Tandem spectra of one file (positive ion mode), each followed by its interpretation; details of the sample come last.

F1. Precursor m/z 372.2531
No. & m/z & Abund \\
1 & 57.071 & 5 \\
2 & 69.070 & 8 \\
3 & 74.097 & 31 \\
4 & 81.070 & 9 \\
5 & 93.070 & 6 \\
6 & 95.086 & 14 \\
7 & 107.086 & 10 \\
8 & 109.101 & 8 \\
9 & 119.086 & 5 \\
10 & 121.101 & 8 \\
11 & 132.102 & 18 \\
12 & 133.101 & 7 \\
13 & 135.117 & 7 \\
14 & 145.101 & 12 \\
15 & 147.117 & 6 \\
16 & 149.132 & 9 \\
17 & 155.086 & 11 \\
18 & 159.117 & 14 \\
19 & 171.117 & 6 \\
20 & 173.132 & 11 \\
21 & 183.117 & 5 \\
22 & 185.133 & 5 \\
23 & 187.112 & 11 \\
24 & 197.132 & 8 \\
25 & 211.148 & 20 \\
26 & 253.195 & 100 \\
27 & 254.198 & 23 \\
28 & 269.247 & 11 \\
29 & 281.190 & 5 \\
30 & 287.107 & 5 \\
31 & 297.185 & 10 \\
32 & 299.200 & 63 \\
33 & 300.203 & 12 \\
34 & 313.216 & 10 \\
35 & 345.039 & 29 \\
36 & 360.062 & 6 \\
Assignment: Ion formula probably C23H34NO3+. Confidence 0.77. It comes off at 542 s.
Peak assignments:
  313.216 C21H29O2+ (loss of C2H5NO)
  299.200 C20H27O2+ (loss of C3H7NO)
  297.185 C20H25O2+ (loss of C3H9NO)
  281.190 C20H25O+ (loss of C3H9NO2)
  253.195 C19H25+
  211.148 C16H19+
  197.132 C15H17+
  187.112 C13H15O+
  185.133 C14H17+
  183.117 C14H15+
  171.117 C13H15+
  155.086 C12H11+
  149.132 C11H17+
  132.102 C6H14NO2+
  119.086 C9H11+
  109.101 C8H13+
  107.086 C8H11+
  95.086 C7H11+
  93.070 C7H9+
  81.070 C6H9+
  74.097 C4H12N+
  69.070 C5H9+
  57.071 C4H9+

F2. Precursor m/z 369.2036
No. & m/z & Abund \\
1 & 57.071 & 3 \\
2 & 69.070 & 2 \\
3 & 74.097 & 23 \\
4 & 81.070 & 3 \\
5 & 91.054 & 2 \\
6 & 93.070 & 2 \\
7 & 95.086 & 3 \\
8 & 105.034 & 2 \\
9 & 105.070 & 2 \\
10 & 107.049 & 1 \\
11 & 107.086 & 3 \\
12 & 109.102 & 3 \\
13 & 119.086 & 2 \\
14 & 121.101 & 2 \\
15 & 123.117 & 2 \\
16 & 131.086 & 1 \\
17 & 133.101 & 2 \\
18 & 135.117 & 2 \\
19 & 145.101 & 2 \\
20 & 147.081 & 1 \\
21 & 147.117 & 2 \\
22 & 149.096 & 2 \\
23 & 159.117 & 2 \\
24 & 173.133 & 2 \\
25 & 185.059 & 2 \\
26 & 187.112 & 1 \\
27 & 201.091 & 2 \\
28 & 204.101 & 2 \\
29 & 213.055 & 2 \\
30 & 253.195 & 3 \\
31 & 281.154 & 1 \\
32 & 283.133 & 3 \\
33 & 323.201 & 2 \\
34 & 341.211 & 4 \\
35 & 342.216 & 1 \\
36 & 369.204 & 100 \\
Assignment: Ion formula probably C21H30NaO4+. It comes off at 544 s.

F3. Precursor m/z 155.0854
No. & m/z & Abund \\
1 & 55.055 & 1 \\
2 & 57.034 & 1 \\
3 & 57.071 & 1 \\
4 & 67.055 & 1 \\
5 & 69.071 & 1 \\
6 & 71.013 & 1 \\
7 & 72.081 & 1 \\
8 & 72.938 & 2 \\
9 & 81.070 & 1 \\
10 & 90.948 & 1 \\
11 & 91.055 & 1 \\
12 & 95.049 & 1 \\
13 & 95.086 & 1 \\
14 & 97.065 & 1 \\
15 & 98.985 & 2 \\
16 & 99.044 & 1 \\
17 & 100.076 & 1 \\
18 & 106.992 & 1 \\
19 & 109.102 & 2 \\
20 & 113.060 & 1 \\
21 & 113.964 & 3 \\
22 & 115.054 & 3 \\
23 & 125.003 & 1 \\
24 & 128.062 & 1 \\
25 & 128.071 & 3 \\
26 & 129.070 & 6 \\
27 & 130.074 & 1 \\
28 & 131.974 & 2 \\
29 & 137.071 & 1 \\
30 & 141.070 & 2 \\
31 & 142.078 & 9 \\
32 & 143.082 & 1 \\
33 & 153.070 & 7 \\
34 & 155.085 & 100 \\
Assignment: Ion formula C12H11+; adduct and structure open. It comes off at 537 s.

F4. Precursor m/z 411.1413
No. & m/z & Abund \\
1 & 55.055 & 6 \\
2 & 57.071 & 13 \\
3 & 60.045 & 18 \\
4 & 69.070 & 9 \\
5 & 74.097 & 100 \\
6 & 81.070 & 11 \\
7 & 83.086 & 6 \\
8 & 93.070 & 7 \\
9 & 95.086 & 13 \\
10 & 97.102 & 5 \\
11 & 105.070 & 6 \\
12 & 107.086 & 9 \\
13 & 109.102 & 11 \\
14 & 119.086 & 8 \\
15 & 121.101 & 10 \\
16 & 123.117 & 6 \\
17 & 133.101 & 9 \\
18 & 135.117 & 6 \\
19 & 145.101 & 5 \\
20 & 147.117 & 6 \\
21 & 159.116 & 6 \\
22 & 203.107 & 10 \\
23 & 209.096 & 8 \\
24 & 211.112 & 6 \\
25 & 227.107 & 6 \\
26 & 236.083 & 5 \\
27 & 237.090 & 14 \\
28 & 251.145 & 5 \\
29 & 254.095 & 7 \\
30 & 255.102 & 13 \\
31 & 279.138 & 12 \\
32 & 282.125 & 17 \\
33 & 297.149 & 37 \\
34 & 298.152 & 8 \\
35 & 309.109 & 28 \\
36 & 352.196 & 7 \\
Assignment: By mass alone: 119.086 C9H11+, 109.102 C8H13+, 107.086 C8H11+, 105.070 C8H9+, 97.102 C7H13+, 95.086 C7H11+, 93.070 C7H9+, 83.086 C6H11+, 81.070 C6H9+, 74.097 C4H12N+. It comes off at 543 s.

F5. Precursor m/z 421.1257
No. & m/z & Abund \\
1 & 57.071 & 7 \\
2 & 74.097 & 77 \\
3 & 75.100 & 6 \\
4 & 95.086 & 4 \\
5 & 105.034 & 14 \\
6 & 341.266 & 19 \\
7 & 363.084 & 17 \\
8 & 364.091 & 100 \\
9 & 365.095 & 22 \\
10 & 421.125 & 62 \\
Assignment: Ion formula C22H22NaO7+; adduct and structure open. Another ion of the same compound would help confirm this. It comes off at 544 s.

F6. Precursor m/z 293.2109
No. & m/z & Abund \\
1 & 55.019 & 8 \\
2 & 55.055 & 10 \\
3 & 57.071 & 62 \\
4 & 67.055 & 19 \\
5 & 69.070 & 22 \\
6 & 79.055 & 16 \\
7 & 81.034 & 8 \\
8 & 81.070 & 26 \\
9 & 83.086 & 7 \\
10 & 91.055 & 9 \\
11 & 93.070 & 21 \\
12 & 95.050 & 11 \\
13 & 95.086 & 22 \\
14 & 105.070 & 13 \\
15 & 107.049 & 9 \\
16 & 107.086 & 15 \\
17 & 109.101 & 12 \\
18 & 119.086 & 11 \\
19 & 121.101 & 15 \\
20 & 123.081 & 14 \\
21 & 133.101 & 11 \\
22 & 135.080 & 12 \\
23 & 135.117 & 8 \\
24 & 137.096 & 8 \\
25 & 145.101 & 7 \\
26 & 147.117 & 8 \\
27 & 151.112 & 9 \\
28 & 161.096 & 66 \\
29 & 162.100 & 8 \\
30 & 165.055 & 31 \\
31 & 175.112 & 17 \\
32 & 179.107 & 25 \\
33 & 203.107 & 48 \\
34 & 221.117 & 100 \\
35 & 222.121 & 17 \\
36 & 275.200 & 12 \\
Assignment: Ion formula C18H29O3+; adduct and structure open. A better scan would help confirm this. Confidence 0.97. It comes off at 550 s.
Ranked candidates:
  10-OPDA, CCC=CCC1C=CC(=O)C1CCCCCCCC(=O)O as [M+H]+ 0.08
  8-(3-hydroxy-5-oxo-2-pent-2-enylcyclopentyl)octanoic acid, CCC=CCC1C(O)CC(=O)C1CCCCCCCC(=O)O as [M+H-H2O]+ 0.04
  not listed 0.88
Peak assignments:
  275.200 C18H27O2+ (loss of H2O)
  221.117 C13H17O3+ (loss of C5H12)
  179.107 C11H15O2+
  175.112 C12H15O+
  165.055 C9H9O3+
  161.096 C11H13O+
  151.112 C10H15O+
  137.096 C9H13O+
  135.080 C9H11O+
  123.081 C8H11O+
  119.086 C9H11+
  109.101 C8H13+
  107.086 C8H11+
  107.049 C7H7O+
  105.070 C8H9+
  95.086 C7H11+
  95.050 C6H7O+
  93.070 C7H9+
  91.055 C7H7+
  83.086 C6H11+
  81.070 C6H9+
  81.034 C5H5O+
  79.055 C6H7+
  69.070 C5H9+
  67.055 C5H7+
  57.071 C4H9+
  55.055 C4H7+
  55.019 C3H3O+

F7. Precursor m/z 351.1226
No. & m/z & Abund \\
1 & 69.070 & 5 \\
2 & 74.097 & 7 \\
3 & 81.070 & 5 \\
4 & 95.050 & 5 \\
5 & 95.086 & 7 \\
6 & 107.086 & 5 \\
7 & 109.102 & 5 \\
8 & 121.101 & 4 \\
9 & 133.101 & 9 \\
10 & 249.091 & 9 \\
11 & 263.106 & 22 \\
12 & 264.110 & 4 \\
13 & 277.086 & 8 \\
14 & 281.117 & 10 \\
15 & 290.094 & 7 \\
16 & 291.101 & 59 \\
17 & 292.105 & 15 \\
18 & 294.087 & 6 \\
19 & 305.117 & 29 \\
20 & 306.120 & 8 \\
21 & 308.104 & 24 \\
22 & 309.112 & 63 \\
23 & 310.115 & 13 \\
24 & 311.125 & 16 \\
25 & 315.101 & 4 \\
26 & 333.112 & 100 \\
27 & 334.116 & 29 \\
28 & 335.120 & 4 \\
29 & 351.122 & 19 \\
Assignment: Likely formula C21H18O5 ([M+H]+, ion C21H19O5+). Confidence 0.72. It comes off at 554 s.
Peak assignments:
  351.122 C21H19O5+ precursor
  333.112 C21H17O4+ (loss of H2O)
  315.101 C21H15O3+ (loss of 2 H2O)
  305.117 C20H17O3+ (loss of CH2O2)
  291.101 C19H15O3+ (loss of C2H4O2)
  281.117 C18H17O3+ (loss of C3H2O2)
  277.086 C18H13O3+ (loss of C3H6O2)
  263.106 C18H15O2+ (loss of C3H4O3)
  249.091 C17H13O2+
  107.086 C8H11+
  95.086 C7H11+
  95.050 C6H7O+
  81.070 C6H9+
  69.070 C5H9+

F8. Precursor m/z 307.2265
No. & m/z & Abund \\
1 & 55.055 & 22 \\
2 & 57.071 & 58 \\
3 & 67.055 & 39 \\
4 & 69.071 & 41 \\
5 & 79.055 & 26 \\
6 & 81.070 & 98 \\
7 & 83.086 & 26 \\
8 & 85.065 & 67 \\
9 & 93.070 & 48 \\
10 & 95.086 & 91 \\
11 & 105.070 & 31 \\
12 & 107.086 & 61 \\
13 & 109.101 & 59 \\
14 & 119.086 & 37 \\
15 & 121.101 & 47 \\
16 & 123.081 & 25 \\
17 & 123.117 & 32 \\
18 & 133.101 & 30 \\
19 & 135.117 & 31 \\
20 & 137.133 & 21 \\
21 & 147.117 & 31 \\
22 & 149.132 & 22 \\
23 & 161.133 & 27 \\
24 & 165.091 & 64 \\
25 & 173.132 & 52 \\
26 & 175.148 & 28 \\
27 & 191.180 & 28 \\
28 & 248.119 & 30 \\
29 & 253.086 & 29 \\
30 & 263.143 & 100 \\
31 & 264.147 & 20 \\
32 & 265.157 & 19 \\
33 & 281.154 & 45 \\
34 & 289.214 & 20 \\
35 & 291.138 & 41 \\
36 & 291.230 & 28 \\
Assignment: Likely formula C19H30O3 ([M+H]+, ion C19H31O3+). Confidence 0.84. It comes off at 541 s.
Peak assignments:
  191.180 C14H23+
  175.148 C13H19+
  165.091 C10H13O2+
  161.133 C12H17+
  149.132 C11H17+
  137.133 C10H17+
  123.081 C8H11O+
  119.086 C9H11+
  109.101 C8H13+
  107.086 C8H11+
  105.070 C8H9+
  95.086 C7H11+
  93.070 C7H9+
  85.065 C5H9O+
  83.086 C6H11+
  81.070 C6H9+
  79.055 C6H7+
  69.071 C5H9+
  67.055 C5H7+
  57.071 C4H9+
  55.055 C4H7+

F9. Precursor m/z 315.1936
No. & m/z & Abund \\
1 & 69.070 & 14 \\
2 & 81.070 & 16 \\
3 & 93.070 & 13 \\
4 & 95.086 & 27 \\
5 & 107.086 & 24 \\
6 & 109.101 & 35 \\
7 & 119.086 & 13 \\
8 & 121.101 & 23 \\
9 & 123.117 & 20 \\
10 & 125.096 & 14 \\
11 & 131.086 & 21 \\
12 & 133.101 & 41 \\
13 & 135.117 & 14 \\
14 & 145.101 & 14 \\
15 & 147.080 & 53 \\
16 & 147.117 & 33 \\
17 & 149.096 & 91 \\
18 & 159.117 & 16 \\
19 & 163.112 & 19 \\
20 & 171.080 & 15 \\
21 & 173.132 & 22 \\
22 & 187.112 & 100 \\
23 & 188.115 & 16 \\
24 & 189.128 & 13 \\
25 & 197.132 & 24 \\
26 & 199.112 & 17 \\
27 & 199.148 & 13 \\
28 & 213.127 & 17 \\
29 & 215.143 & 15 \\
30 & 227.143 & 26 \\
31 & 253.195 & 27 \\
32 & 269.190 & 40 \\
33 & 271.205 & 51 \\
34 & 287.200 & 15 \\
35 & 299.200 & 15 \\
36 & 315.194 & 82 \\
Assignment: Mass differences fit CO to 287.200, CO2 to 271.205, CH2O2 to 269.190. By mass alone: 163.112 C11H15O+, 147.080 C10H11O+, 125.096 C8H13O+, 119.086 C9H11+, 109.101 C8H13+, 107.086 C8H11+, 95.086 C7H11+, 93.070 C7H9+, 81.070 C6H9+. It comes off at 549 s.

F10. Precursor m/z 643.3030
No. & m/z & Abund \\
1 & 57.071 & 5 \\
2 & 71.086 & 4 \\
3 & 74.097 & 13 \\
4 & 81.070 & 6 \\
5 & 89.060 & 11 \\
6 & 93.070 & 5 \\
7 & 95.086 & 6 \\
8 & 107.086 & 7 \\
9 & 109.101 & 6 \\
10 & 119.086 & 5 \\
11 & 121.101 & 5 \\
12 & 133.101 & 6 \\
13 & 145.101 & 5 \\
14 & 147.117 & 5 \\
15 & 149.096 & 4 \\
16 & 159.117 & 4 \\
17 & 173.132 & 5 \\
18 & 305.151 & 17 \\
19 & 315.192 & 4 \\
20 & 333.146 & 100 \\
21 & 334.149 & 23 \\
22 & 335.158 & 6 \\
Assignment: By mass alone: 119.086 C9H11+, 109.101 C8H13+, 107.086 C8H11+, 95.086 C7H11+, 93.070 C7H9+, 89.060 C4H9O2+, 81.070 C6H9+, 74.097 C4H12N+. Formula candidates: C25H47N4O15+, score 0.10. It comes off at 549 s.

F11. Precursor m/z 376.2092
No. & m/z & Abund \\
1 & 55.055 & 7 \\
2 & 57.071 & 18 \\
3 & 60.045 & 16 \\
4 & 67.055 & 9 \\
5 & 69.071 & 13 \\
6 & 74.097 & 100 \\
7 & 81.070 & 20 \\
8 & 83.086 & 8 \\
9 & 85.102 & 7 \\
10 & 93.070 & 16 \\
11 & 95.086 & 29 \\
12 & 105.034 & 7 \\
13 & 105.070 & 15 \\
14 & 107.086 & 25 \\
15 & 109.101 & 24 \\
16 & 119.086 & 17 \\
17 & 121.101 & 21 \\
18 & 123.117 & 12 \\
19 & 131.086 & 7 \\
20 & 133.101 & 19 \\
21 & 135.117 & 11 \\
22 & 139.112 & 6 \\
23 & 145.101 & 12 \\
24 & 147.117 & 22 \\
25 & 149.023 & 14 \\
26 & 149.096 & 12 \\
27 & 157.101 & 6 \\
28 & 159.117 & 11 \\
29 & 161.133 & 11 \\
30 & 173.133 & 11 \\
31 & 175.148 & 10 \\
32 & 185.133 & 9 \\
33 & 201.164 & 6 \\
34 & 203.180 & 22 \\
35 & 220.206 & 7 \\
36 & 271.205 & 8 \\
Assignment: By mass alone: 161.133 C12H17+, 149.023 C8H5O3+, 139.112 C9H15O+, 119.086 C9H11+, 109.101 C8H13+, 107.086 C8H11+, 105.070 C8H9+, 95.086 C7H11+, 93.070 C7H9+, 85.102 C6H13+, 83.086 C6H11+, 81.070 C6H9+, 74.097 C4H12N+. It comes off at 548 s.

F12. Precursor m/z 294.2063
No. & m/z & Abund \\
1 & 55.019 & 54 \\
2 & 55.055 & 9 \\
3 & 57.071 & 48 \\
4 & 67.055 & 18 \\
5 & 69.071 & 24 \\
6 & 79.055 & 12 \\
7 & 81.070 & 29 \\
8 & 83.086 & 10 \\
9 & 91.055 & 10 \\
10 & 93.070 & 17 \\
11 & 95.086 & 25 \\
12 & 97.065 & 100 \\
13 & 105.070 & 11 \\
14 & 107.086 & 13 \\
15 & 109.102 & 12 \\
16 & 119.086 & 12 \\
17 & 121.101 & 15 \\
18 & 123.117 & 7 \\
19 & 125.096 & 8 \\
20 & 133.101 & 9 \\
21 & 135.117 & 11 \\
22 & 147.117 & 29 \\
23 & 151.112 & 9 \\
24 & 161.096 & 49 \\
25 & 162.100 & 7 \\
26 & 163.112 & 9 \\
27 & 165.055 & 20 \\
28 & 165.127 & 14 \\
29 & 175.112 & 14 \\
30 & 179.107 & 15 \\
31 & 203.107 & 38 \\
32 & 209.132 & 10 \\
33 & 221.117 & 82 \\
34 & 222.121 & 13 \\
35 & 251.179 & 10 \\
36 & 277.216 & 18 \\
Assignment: Likely formula C17H24O3 ([M+NH4]+, ion C17H28NO3+). Confidence 0.84. It comes off at 552 s.
Peak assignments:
  221.117 C13H17O3+ (loss of C4H11N)
  209.132 C16H17+ (loss of CH11NO3)
  179.107 C11H15O2+
  175.112 C12H15O+
  165.127 C11H17O+
  165.055 C9H9O3+
  163.112 C11H15O+
  161.096 C11H13O+
  151.112 C10H15O+
  125.096 C8H13O+
  119.086 C9H11+
  109.102 C8H13+
  107.086 C8H11+
  105.070 C8H9+
  97.065 C6H9O+
  95.086 C7H11+
  93.070 C7H9+
  91.055 C7H7+
  83.086 C6H11+
  81.070 C6H9+
  79.055 C6H7+
  69.071 C5H9+
  67.055 C5H7+
  57.071 C4H9+
  55.055 C4H7+
  55.019 C3H3O+

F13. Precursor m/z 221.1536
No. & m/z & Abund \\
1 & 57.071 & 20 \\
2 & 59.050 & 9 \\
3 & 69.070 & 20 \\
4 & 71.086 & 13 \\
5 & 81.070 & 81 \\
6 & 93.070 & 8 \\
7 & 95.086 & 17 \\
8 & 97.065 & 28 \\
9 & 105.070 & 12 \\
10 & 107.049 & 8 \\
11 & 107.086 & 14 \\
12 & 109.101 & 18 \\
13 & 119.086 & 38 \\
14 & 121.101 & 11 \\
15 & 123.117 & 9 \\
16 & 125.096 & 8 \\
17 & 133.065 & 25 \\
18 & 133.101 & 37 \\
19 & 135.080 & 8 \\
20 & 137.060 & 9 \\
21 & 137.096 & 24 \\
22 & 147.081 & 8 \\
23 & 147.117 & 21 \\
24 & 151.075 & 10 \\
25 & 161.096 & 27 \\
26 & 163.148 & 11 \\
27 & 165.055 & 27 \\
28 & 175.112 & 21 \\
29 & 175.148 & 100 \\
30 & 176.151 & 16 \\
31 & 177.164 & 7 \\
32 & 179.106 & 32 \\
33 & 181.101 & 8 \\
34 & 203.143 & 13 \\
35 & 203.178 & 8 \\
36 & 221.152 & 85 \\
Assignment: Mass differences fit H2O to 203.143, C3H6 to 179.106, CH2O2 to 175.148, C2H6O to 175.112. Formula candidates: C14H21O2+, score 0.93. If C14H21O2+: fragments: 203.143 C14H19O+, 179.106 C11H15O2+, 177.164 C13H21+, 175.148 C13H19+, 175.112 C12H15O+, 163.148 C12H19+, 161.096 C11H13O+, 151.075 C9H11O2+, 147.081 C10H11O+, 137.096 C9H13O+, 137.060 C8H9O2+, 135.080 C9H11O+, 133.065 C9H9O+, 125.096 C8H13O+, 119.086 C9H11+, 109.101 C8H13+, 107.086 C8H11+, 107.049 C7H7O+, 105.070 C8H9+, 97.065 C6H9O+, 95.086 C7H11+, 93.070 C7H9+, 81.070 C6H9+, 71.086 C5H11+, 69.070 C5H9+, 59.050 C3H7O+, 57.071 C4H9+. It comes off at 554 s.

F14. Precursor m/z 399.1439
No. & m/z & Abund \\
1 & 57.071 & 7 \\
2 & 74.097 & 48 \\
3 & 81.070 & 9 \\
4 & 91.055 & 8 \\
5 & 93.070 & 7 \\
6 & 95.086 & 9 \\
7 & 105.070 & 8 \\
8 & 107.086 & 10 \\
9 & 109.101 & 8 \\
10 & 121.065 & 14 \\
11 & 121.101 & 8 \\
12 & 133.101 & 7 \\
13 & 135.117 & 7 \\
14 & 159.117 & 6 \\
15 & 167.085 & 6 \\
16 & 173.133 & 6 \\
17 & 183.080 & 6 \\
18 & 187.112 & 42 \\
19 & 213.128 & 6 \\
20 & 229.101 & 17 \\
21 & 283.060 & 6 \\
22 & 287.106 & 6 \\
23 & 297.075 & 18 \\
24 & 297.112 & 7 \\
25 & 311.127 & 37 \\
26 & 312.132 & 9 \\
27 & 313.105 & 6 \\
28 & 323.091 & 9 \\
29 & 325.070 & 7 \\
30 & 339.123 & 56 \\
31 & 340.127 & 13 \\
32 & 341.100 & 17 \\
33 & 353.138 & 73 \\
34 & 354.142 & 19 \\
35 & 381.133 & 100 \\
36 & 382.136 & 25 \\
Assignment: Likely formula C22H22O7 ([M+H]+, ion C22H23O7+). Confidence 0.86. It comes off at 544 s.
Ranked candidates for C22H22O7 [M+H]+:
  CC(=O)CC1(O)C(=O)c2c(O)cc(C)c3c4c(c(O)c(c23)C1=O)C(C)(C)C(C)O4 0.30
  not listed 0.70
Peak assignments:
  381.133 C22H21O6+ (loss of H2O)
  353.138 C21H21O5+ (loss of CH2O2)
  339.123 C20H19O5+ (loss of C2H4O2)
  311.127 C19H19O4+ (loss of C3H4O3)
  297.112 C18H17O4+
  297.075 C17H13O5+
  287.106 C20H15O2+
  283.060 C16H11O5+
  229.101 C18H13+
  213.128 C15H17O+
  187.112 C13H15O+
  183.080 C13H11O+
  167.085 C13H11+
  121.065 C8H9O+
  109.101 C8H13+
  107.086 C8H11+
  105.070 C8H9+
  95.086 C7H11+
  93.070 C7H9+
  91.055 C7H7+
  81.070 C6H9+
  57.071 C4H9+

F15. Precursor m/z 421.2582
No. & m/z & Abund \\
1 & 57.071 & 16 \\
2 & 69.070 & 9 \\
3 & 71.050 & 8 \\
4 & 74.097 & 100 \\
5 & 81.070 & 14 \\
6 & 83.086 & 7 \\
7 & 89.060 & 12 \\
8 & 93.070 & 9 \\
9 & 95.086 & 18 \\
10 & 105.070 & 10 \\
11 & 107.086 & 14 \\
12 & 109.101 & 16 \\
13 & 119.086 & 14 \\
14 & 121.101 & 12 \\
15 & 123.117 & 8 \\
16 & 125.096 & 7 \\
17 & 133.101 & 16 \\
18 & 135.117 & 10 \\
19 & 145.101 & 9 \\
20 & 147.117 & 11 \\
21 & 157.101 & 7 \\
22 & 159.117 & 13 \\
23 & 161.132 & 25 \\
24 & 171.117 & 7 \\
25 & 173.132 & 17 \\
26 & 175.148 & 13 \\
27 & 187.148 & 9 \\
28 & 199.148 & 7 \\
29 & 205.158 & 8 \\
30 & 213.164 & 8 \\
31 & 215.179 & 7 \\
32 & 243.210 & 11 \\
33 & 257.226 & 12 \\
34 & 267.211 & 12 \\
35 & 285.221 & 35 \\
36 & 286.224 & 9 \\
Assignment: Ion formula probably C24H37O6+. Another ion of the same compound would help confirm this. Confidence 0.87. It comes off at 548 s.
Peak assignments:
  285.221 C20H29O+
  267.211 C20H27+
  257.226 C19H29+
  243.210 C18H27+
  215.179 C16H23+
  213.164 C16H21+
  205.158 C14H21O+
  199.148 C15H19+
  187.148 C14H19+
  175.148 C13H19+
  171.117 C13H15+
  161.132 C12H17+
  157.101 C12H13+
  125.096 C8H13O+
  119.086 C9H11+
  109.101 C8H13+
  107.086 C8H11+
  105.070 C8H9+
  95.086 C7H11+
  93.070 C7H9+
  83.086 C6H11+
  81.070 C6H9+
  71.050 C4H7O+
  69.070 C5H9+
  57.071 C4H9+

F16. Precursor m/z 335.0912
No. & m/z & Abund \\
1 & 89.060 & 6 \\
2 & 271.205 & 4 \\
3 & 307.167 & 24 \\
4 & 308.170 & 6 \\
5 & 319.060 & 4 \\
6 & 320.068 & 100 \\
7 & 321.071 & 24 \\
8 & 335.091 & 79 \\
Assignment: Ion formula probably C20H15O5+. Confidence 0.63. It comes off at 538 s.
Peak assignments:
  335.091 C20H15O5+ precursor
  320.068 C19H12O5+•
  319.060 C19H11O5+ (loss of CH4)

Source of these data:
Source given for the study: environmental samples
Acquired on: Q Exactive HF
Preparation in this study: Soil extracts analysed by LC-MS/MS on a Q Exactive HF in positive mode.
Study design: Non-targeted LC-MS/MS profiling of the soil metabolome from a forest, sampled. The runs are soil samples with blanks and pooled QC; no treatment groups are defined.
Method: positive mode LC-MS/MS, Q Exactive HF
Setting: forest
Material: forest soil
Project: Tuebingen Forest Soil Meta-Metabolome
Accession: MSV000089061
